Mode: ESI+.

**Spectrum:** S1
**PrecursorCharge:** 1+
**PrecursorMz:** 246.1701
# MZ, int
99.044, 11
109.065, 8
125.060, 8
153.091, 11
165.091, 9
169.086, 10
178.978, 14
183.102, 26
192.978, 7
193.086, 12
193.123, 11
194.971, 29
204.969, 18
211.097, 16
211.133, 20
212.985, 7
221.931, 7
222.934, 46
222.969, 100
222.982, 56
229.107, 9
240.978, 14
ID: Ion formula probably C12H24NO4+. Some main peaks are unassigned, so the spectrum may be mixed. It comes off at 33 s.

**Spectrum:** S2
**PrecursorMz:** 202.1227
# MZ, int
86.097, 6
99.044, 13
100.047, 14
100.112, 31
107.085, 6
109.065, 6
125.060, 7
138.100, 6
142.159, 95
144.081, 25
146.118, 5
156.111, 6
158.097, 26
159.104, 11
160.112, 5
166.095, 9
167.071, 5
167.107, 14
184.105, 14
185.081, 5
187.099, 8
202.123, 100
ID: Ion formula probably C13H16NO+. It comes off at 199 s.

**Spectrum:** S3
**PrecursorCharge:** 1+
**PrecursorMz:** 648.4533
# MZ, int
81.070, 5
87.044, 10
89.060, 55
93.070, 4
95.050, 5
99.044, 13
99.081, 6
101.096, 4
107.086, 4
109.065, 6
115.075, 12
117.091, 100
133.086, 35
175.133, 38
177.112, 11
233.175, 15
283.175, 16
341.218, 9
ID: Ion formula probably C30H66NO13+. The call may need more than this one scan. Confidence 0.58. It comes off at 425 s.
Structure candidates for C30H62O13 [M+NH4]+, most likely first: CCCCCCOCCOCCOCCOCCOCCOCCOCCOCCOCCOCCOCCOCCO 0.28 | other 0.72
Assigned peaks: m/z 341.218 C15H33O8+ | m/z 283.175 C12H27O7+ | m/z 233.175 C12H25O4+ | m/z 177.112 C8H17O4+ | m/z 175.133 C9H19O3+ | m/z 133.086 C6H13O3+ | m/z 117.091 C6H13O2+ | m/z 115.075 C6H11O2+ | m/z 109.065 C7H9O+ | m/z 107.086 C8H11+ | m/z 101.096 C6H13O+ | m/z 99.081 C6H11O+ | m/z 99.044 C5H7O2+ | m/z 95.050 C6H7O+ | m/z 93.070 C7H9+ | m/z 89.060 C4H9O2+ | m/z 87.044 C4H7O2+ | m/z 81.070 C6H9+

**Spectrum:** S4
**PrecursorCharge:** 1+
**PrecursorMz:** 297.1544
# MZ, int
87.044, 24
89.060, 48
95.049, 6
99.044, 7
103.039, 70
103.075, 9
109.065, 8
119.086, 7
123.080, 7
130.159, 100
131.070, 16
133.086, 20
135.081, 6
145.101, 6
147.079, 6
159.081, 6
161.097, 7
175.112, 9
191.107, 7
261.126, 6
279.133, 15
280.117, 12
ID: Likely formula C12H24O8 ([M+H]+, ion C12H25O8+). Confidence 0.81. It comes off at 180 s.
Assigned peaks: m/z 161.097 C11H13O+ | m/z 159.081 C11H11O+ | m/z 145.101 C11H13+ | m/z 135.081 C9H11O+ | m/z 133.086 C6H13O3+ | m/z 131.070 C6H11O3+ | m/z 119.086 C9H11+ | m/z 109.065 C7H9O+ | m/z 103.075 C5H11O2+ | m/z 103.039 C4H7O3+ | m/z 99.044 C5H7O2+ | m/z 95.049 C6H7O+ | m/z 89.060 C4H9O2+ | m/z 87.044 C4H7O2+

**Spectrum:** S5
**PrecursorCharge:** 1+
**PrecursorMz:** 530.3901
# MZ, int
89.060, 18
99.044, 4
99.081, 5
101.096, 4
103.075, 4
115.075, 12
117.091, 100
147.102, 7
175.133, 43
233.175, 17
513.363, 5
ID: Likely formula C25H52O10 ([M+NH4]+, ion C25H56NO10+). A better scan would help confirm this. Confidence 0.91. It comes off at 439 s.
Structure candidates for C25H52O10 [M+NH4]+, most likely first: CC(CO)OCC(C)OCC(C)OCC(C)OCC(C)OCC(C)OCC(C)OCCOCCO (in silico) 0.12 | COCC(O)COC(C)COC(C)COC(C)COC(C)COC(C)COC(C)COC(C)CO 0.08 | CCOCCOCC(O)COC(C)COC(C)COC(C)COC(C)COC(C)COC(C)CO 0.04 | other 0.76
Assigned peaks: m/z 513.363 C25H53O10+ (NH3 lost) | m/z 233.175 C12H25O4+ | m/z 175.133 C9H19O3+ | m/z 147.102 C7H15O3+ | m/z 117.091 C6H13O2+ | m/z 115.075 C6H11O2+ | m/z 103.075 C5H11O2+ | m/z 101.096 C6H13O+ | m/z 99.081 C6H11O+ | m/z 99.044 C5H7O2+ | m/z 89.060 C4H9O2+

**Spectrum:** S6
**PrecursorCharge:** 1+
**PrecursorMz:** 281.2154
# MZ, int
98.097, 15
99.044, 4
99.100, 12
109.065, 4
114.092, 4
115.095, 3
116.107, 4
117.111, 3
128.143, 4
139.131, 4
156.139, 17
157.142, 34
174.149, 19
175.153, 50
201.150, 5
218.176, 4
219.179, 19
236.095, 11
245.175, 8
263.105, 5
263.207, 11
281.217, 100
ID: The ion is C13H30NO5+. The selected precursor is its M+1 isotope peak. It comes off at 48 s.

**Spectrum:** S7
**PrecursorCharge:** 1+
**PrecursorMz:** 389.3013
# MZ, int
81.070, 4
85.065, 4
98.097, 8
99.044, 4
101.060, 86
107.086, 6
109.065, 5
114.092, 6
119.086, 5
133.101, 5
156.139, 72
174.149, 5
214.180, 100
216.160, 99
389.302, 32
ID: Ion formula probably C20H41N2O5+. Confidence 0.56. It comes off at 472 s.
Structure candidates for C20H40N2O5 [M+H]+, most likely first: CC(=O)CCCCCN(CCO)CCCN(CCO)CCCCCC(=O)O 0.18 | other 0.82
Assigned peaks: m/z 389.302 C20H41N2O5+ (precursor) | m/z 216.160 C11H22NO3+ | m/z 214.180 C12H24NO2+ | m/z 174.149 C9H20NO2+ | m/z 156.139 C9H18NO+ | m/z 133.101 C10H13+ | m/z 119.086 C9H11+ | m/z 114.092 C6H12NO+ | m/z 109.065 C7H9O+ | m/z 107.086 C8H11+ | m/z 101.060 C5H9O2+ | m/z 99.044 C5H7O2+ | m/z 98.097 C6H12N+ | m/z 85.065 C5H9O+ | m/z 81.070 C6H9+

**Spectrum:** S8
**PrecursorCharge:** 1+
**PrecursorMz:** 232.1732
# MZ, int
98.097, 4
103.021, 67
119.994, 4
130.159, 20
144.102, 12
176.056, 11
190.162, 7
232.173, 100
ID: Likely formula C12H25NOS ([M+H]+, ion C12H26NOS+). Confidence 0.72. It comes off at 306 s.
Assigned peaks: m/z 232.173 C12H26NOS+ (precursor) | m/z 190.162 C10H24NS+ (C2H2O lost) | m/z 130.159 C8H20N+ | m/z 103.021 C4H7OS+ | m/z 98.097 C6H12N+

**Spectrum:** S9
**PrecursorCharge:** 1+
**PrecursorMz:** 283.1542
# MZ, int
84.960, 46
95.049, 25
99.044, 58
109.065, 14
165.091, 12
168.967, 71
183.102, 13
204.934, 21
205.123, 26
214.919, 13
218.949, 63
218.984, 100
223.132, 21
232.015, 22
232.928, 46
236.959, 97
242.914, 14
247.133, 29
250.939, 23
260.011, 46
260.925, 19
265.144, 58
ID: Likely formula C15H22O5 ([M+H]+, ion C15H23O5+). Some main peaks are unassigned, so the spectrum may be mixed. It comes off at 34 s.

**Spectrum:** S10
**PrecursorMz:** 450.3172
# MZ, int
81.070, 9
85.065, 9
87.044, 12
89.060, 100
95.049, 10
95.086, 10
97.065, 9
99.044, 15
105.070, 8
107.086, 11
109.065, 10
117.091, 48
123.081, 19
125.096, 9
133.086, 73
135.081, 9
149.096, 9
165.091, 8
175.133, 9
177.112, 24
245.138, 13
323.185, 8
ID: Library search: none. Tentative formulas, best first: C21H44N3O7+ (100% of fragment height). By mass alone: 165.091 C10H13O2+, 149.096 C10H13O+, 135.081 C9H11O+, 133.086 C6H13O3+, 125.096 C8H13O+, 117.091 C6H13O2+, 109.065 C7H9O+, 107.086 C8H11+, 105.070 C8H9+, 99.044 C5H7O2+, 97.065 C6H9O+, 95.086 C7H11+, 95.049 C6H7O+, 89.060 C4H9O2+, 87.044 C4H7O2+, 85.065 C5H9O+, 81.070 C6H9+. Often a marker: 133.086 (polyethylene glycol unit), 89.060 (polyethylene glycol unit); isomers are possible. It comes off at 471 s.

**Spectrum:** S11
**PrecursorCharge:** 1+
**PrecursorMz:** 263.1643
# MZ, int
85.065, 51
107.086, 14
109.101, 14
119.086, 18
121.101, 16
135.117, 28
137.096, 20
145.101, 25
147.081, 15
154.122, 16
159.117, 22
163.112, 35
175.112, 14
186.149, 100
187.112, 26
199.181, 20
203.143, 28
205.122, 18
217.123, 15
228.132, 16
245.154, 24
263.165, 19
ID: The ion is C16H23O3+. Confidence 1.00. It comes off at 354 s.
Assigned peaks: m/z 263.165 C16H23O3+ (precursor) | m/z 245.154 C16H21O2+ (H2O lost) | m/z 217.123 C14H17O2+ (C2H6O lost) | m/z 205.122 C13H17O2+ (C3H6O lost) | m/z 203.143 C14H19O+ (C2H4O2 lost) | m/z 187.112 C13H15O+ (C3H8O2 lost) | m/z 175.112 C12H15O+ (C4H8O2 lost) | m/z 163.112 C11H15O+ | m/z 159.117 C12H15+ | m/z 147.081 C10H11O+ | m/z 145.101 C11H13+ | m/z 137.096 C9H13O+ | m/z 135.117 C10H15+ | m/z 119.086 C9H11+ | m/z 109.101 C8H13+ | m/z 107.086 C8H11+ | m/z 85.065 C5H9O+

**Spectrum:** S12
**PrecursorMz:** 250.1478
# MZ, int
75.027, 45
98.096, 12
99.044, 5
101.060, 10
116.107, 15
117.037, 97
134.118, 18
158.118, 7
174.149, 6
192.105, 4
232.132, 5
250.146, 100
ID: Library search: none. Tentative formulas, best first: C11H24NO3S+ (82% of fragment height). By mass alone: 174.149 C9H20NO2+, 158.118 C8H16NO2+, 134.118 C6H16NO2+, 116.107 C6H14NO+, 101.060 C5H9O2+, 98.096 C6H12N+. It comes off at 109 s.

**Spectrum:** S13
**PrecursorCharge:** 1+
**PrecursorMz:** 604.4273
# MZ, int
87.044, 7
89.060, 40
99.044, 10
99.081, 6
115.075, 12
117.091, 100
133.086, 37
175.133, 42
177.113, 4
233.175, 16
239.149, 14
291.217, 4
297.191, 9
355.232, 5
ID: Ion formula probably C28H62NO12+. The call may need more than this one scan. Confidence 0.69. It comes off at 419 s.
Assigned peaks: m/z 355.232 C16H35O8+ | m/z 297.191 C13H29O7+ | m/z 291.217 C15H31O5+ | m/z 239.149 C10H23O6+ | m/z 233.175 C12H25O4+ | m/z 177.113 C8H17O4+ | m/z 175.133 C9H19O3+ | m/z 133.086 C6H13O3+ | m/z 117.091 C6H13O2+ | m/z 115.075 C6H11O2+ | m/z 99.081 C6H11O+ | m/z 99.044 C5H7O2+ | m/z 89.060 C4H9O2+ | m/z 87.044 C4H7O2+

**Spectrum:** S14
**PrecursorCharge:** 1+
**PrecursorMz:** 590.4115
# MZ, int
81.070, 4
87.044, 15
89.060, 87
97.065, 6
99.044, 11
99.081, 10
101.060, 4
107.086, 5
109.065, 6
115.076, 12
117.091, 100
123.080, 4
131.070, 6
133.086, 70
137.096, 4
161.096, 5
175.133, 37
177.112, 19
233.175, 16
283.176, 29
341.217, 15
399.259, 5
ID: Ion formula probably C27H60NO12+. Confidence 0.51. It comes off at 389 s.
Assigned peaks: m/z 399.259 C18H39O9+ | m/z 341.217 C15H33O8+ | m/z 283.176 C12H27O7+ | m/z 233.175 C12H25O4+ | m/z 177.112 C8H17O4+ | m/z 175.133 C9H19O3+ | m/z 161.096 C11H13O+ | m/z 137.096 C9H13O+ | m/z 133.086 C6H13O3+ | m/z 131.070 C6H11O3+ | m/z 117.091 C6H13O2+ | m/z 115.076 C6H11O2+ | m/z 109.065 C7H9O+ | m/z 107.086 C8H11+ | m/z 101.060 C5H9O2+ | m/z 99.081 C6H11O+ | m/z 99.044 C5H7O2+ | m/z 97.065 C6H9O+ | m/z 89.060 C4H9O2+ | m/z 87.044 C4H7O2+ | m/z 81.070 C6H9+

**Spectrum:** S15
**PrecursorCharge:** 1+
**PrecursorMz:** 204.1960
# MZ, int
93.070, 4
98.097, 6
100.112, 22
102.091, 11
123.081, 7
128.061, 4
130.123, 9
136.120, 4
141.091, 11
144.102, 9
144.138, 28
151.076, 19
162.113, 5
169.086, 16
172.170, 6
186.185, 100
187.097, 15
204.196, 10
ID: Ion formula probably C11H26NO2+. Confidence 0.88. It comes off at 226 s.
Assigned peaks: m/z 204.196 C11H26NO2+ (precursor) | m/z 186.185 C11H24NO+ (H2O lost) | m/z 172.170 C10H22NO+ (CH4O lost) | m/z 144.138 C8H18NO+ (C3H8O lost) | m/z 130.123 C7H16NO+ (C4H10O lost) | m/z 102.091 C5H12NO+ | m/z 100.112 C6H14N+ | m/z 98.097 C6H12N+ | m/z 93.070 C7H9+

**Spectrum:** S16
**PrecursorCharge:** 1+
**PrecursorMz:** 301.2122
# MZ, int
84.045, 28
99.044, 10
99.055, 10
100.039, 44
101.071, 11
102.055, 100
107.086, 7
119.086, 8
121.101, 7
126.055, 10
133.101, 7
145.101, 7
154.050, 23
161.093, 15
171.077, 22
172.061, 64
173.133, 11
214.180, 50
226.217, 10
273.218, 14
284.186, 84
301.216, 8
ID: Likely formula C15H28N2O4 ([M+H]+, ion C15H29N2O4+). Confidence 0.71. It comes off at 504 s.
Assigned peaks: m/z 284.186 C15H26NO4+ (NH3 lost) | m/z 273.218 C14H29N2O3+ (CO lost) | m/z 226.217 C14H28NO+ (CHNO3 lost) | m/z 214.180 C12H24NO2+ (C3H5NO2 lost) | m/z 173.133 C13H17+ | m/z 172.061 C7H10NO4+ | m/z 171.077 C7H11N2O3+ | m/z 161.093 C6H13N2O3+ | m/z 154.050 C7H8NO3+ | m/z 145.101 C11H13+ | m/z 133.101 C10H13+ | m/z 126.055 C6H8NO2+ | m/z 119.086 C9H11+ | m/z 107.086 C8H11+ | m/z 102.055 C4H8NO2+ | m/z 101.071 C4H9N2O+ | m/z 100.039 C4H6NO2+ | m/z 99.055 C4H7N2O+ | m/z 99.044 C5H7O2+ | m/z 84.045 C4H6NO+

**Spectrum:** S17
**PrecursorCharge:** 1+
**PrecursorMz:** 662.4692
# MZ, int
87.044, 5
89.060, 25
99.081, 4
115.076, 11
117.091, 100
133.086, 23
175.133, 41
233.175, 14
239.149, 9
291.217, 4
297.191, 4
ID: Likely formula C31H64O13 ([M+NH4]+, ion C31H68NO13+). Confidence 0.79. It comes off at 454 s.
Assigned peaks: m/z 297.191 C13H29O7+ | m/z 291.217 C15H31O5+ | m/z 239.149 C10H23O6+ | m/z 233.175 C12H25O4+ | m/z 175.133 C9H19O3+ | m/z 133.086 C6H13O3+ | m/z 117.091 C6H13O2+ | m/z 115.076 C6H11O2+ | m/z 99.081 C6H11O+ | m/z 89.060 C4H9O2+ | m/z 87.044 C4H7O2+

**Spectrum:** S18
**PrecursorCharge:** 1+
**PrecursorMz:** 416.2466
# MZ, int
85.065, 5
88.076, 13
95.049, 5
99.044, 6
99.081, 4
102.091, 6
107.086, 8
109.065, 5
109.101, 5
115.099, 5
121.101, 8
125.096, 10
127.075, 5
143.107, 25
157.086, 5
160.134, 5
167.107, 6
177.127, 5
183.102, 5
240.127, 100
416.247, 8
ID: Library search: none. Tentative formulas, best first: C21H38NO5S+ (100% of fragment height). If C21H38NO5S+: fragment formulas: 240.127 C9H22NO4S+, 183.102 C10H15O3+, 177.127 C12H17O+, 167.107 C10H15O2+, 160.134 C8H18NO2+, 157.086 C8H13O3+, 143.107 C8H15O2+, 127.075 C7H11O2+, 125.096 C8H13O+, 109.101 C8H13+, 109.065 C7H9O+, 107.086 C8H11+, 102.091 C5H12NO+, 99.081 C6H11O+, 99.044 C5H7O2+, 95.049 C6H7O+, 88.076 C4H10NO+, 85.065 C5H9O+. It comes off at 426 s.

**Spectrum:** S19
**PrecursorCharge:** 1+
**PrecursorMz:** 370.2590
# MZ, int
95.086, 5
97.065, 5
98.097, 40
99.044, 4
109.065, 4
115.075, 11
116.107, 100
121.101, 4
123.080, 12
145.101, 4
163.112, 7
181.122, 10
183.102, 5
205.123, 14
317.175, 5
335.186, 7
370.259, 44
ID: Ion formula probably C20H36NO5+. Confidence 0.84. It comes off at 430 s.
Assigned peaks: m/z 370.259 C20H36NO5+ (precursor) | m/z 183.102 C10H15O3+ | m/z 181.122 C11H17O2+ | m/z 163.112 C11H15O+ | m/z 145.101 C11H13+ | m/z 116.107 C6H14NO+ | m/z 115.075 C6H11O2+ | m/z 109.065 C7H9O+ | m/z 99.044 C5H7O2+ | m/z 98.097 C6H12N+ | m/z 97.065 C6H9O+ | m/z 95.086 C7H11+

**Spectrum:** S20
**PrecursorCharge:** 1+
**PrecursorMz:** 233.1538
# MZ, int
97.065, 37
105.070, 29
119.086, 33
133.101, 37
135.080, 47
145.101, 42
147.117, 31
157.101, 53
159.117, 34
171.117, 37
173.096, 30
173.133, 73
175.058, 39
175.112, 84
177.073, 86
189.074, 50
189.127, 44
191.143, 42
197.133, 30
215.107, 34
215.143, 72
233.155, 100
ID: The ion is C15H21O2+. Confidence 1.00. It comes off at 359 s.
Assigned peaks: m/z 233.155 C15H21O2+ (precursor) | m/z 215.143 C15H19O+ (H2O lost) | m/z 197.133 C15H17+ (2 H2O lost) | m/z 191.143 C13H19O+ (C2H2O lost) | m/z 189.127 C13H17O+ (C2H4O lost) | m/z 175.112 C12H15O+ (C3H6O lost) | m/z 173.133 C13H17+ (C2H4O2 lost) | m/z 173.096 C12H13O+ (C3H8O lost) | m/z 171.117 C13H15+ (C2H6O2 lost) | m/z 159.117 C12H15+ (C3H6O2 lost) | m/z 157.101 C12H13+ (C3H8O2 lost) | m/z 147.117 C11H15+ (C4H6O2 lost) | m/z 145.101 C11H13+ (C4H8O2 lost) | m/z 135.080 C9H11O+ (C6H10O lost) | m/z 133.101 C10H13+ | m/z 119.086 C9H11+ | m/z 105.070 C8H9+ | m/z 97.065 C6H9O+

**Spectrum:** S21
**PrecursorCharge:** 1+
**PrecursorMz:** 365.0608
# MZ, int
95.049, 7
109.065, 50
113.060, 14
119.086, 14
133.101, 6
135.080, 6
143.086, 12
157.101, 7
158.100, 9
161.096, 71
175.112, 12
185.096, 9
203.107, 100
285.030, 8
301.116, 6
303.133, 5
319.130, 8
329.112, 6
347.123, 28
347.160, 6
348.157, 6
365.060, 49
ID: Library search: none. Tentative formulas, best first: C15H18BrN4O2+ (65% of fragment height). By mass alone: 157.101 C12H13+, 143.086 C11H11+, 135.080 C9H11O+, 133.101 C10H13+, 119.086 C9H11+, 113.060 C6H9O2+, 109.065 C7H9O+, 95.049 C6H7O+. It comes off at 142 s.

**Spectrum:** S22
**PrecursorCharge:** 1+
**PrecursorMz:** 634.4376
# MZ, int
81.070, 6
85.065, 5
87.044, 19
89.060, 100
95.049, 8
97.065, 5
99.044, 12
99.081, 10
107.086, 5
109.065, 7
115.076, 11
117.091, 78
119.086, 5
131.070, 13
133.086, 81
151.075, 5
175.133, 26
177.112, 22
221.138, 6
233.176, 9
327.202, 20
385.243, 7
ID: Ion formula probably C29H64NO13+. Confidence 0.54. It comes off at 396 s.
Assigned peaks: m/z 385.243 C17H37O9+ | m/z 327.202 C14H31O8+ | m/z 233.176 C12H25O4+ | m/z 221.138 C10H21O5+ | m/z 177.112 C8H17O4+ | m/z 175.133 C9H19O3+ | m/z 151.075 C9H11O2+ | m/z 133.086 C6H13O3+ | m/z 131.070 C6H11O3+ | m/z 119.086 C9H11+ | m/z 117.091 C6H13O2+ | m/z 115.076 C6H11O2+ | m/z 109.065 C7H9O+ | m/z 107.086 C8H11+ | m/z 99.081 C6H11O+ | m/z 99.044 C5H7O2+ | m/z 97.065 C6H9O+ | m/z 95.049 C6H7O+ | m/z 89.060 C4H9O2+ | m/z 87.044 C4H7O2+ | m/z 85.065 C5H9O+ | m/z 81.070 C6H9+

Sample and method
Source given for the study: environmental samples
Instrument: Q Exactive
Study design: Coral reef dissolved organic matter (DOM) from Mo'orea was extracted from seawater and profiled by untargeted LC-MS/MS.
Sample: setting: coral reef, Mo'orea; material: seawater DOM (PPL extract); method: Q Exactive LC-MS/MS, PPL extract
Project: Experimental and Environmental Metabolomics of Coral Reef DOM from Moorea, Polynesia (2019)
